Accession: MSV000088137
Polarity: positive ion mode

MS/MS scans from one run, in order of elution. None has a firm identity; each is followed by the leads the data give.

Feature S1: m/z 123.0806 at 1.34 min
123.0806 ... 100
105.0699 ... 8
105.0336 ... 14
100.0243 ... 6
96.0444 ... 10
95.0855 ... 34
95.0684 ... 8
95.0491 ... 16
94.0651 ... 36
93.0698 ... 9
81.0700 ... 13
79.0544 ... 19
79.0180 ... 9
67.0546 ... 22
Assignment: Likely formula C8H10O ([M+H]+, ion C8H11O+). (p = 0.82).
Fragment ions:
- 67.0546 = C5H7+ loss of C3H4O
- 79.0180 = C5H3O+ loss of C3H8
- 79.0544 = C6H7+ loss of C2H4O
- 81.0700 = C6H9+ loss of C2H2O
- 93.0698 = C7H9+ loss of CH2O
- 95.0491 = C6H7O+ loss of C2H4
- 95.0855 = C7H11+ loss of CO
- 105.0699 = C8H9+ loss of H2O
- 123.0806 = C8H11O+ precursor

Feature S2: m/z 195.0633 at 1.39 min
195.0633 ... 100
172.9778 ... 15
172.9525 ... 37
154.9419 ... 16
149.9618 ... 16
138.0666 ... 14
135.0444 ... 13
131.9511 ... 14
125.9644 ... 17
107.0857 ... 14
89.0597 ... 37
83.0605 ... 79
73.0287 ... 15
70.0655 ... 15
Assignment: Fragments with one fitting formula: 138.0666 C6H8N3O+, 89.0597 C4H9O2+, 83.0605 C4H7N2+, 73.0287 C3H5O2+. Possible markers: 89.0597 (polyethylene glycol unit).

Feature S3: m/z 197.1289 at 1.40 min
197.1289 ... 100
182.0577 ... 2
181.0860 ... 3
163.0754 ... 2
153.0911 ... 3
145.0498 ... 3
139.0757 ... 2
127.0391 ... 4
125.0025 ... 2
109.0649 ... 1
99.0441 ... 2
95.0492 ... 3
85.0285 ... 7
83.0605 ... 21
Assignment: Tentative formulas, best first: C10H17N2O2+ (70% of fragment height). Fragments with one fitting formula: 153.0911 C9H13O2+, 139.0757 C8H11O2+, 109.0649 C7H9O+, 99.0441 C5H7O2+, 95.0492 C6H7O+, 85.0285 C4H5O2+, 83.0605 C4H7N2+.

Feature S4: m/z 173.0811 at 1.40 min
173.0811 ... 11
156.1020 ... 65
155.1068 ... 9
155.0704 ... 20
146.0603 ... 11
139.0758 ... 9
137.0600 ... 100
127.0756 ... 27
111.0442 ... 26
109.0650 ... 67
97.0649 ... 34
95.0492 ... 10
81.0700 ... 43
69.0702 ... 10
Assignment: Likely formula C8H12O4 ([M+H]+, ion C8H13O4+). (p = 0.79).
Fragment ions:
- 69.0702 = C5H9+
- 81.0700 = C6H9+ loss of C2H4O4
- 95.0492 = C6H7O+ loss of C2H6O3
- 97.0649 = C6H9O+ loss of C2H4O3
- 109.0650 = C7H9O+ loss of CH2O2 + H2O
- 111.0442 = C6H7O2+ loss of C2H6O2
- 127.0756 = C7H11O2+ loss of CH2O2
- 137.0600 = C8H9O2+ loss of 2 H2O
- 155.0704 = C8H11O3+ loss of H2O
- 173.0811 = C8H13O4+ precursor

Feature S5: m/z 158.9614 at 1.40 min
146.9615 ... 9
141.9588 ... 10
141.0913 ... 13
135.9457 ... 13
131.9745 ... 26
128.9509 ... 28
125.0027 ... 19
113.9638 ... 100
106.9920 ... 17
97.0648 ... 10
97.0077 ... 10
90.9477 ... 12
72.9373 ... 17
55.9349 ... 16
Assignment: Reads as inorganic or metal-containing ion. (p = 0.80)

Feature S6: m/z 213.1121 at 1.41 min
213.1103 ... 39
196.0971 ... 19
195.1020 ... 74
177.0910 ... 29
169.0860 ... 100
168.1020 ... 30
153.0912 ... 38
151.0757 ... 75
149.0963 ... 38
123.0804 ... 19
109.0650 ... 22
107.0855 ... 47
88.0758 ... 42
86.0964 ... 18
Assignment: Losses from the precursor: H2O to 195.1020, 2 H2O to 177.0910, C2H4O2 to 153.0912, CH2O2 + H2O to 149.0963. Fragments with one fitting formula: 153.0912 C9H13O2+, 151.0757 C9H11O2+, 149.0963 C10H13O+, 123.0804 C8H11O+, 109.0650 C7H9O+, 107.0855 C8H11+, 88.0758 C4H10NO+.

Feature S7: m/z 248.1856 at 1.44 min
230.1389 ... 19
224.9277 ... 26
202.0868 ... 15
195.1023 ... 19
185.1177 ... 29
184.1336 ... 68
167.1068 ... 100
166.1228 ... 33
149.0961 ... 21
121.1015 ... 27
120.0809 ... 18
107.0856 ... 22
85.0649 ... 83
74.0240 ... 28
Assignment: Best ion formula, uncertain: C12H26NO4+. (p = 0.81).
Fragment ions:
- 74.0240 = C2H4NO2+
- 85.0649 = C5H9O+
- 107.0856 = C8H11+
- 120.0809 = C8H10N+
- 121.1015 = C9H13+
- 149.0961 = C10H13O+ loss of C2H13NO3
- 166.1228 = C10H16NO+ loss of C2H10O3
- 167.1068 = C10H15O2+ loss of C2H11NO2
- 184.1336 = C10H18NO2+ loss of C2H8O2
- 185.1177 = C10H17O3+ loss of C2H9NO

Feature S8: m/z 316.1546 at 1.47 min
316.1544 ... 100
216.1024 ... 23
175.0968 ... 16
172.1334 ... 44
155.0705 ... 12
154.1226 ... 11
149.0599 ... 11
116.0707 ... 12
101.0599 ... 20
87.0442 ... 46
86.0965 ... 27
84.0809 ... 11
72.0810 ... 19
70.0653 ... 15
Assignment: Best ion formula, uncertain: C18H22NO4+. (p = 0.76).
Fragment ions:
- 70.0653 = C4H8N+
- 72.0810 = C4H10N+
- 84.0809 = C5H10N+
- 86.0965 = C5H12N+
- 87.0442 = C4H7O2+
- 101.0599 = C5H9O2+
- 116.0707 = C5H10NO2+
- 149.0599 = C9H9O2+
- 154.1226 = C9H16NO+
- 155.0705 = C8H11O3+
- 175.0968 = C8H15O4+
- 216.1024 = C13H14NO2+
- 316.1544 = C18H22NO4+ precursor
